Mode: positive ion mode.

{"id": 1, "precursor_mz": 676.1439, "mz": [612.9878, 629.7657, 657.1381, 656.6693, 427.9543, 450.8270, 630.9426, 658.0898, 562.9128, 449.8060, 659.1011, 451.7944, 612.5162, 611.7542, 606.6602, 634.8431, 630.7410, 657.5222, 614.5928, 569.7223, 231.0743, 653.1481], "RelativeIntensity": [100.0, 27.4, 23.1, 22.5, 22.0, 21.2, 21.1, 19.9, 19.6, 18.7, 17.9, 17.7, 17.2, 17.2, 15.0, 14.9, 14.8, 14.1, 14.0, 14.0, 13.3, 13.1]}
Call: Likely inorganic or metal-containing ion. Confidence 0.65. tR 6.2 min.

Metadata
Species: Fungi
Acquired on: amaZon X
Preparation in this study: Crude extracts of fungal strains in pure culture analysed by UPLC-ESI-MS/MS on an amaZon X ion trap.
Run details: setting: root endosphere isolate; method: UPLC-ESI-MS/MS, amaZon X; material: crude extract of pure fungal culture
Project: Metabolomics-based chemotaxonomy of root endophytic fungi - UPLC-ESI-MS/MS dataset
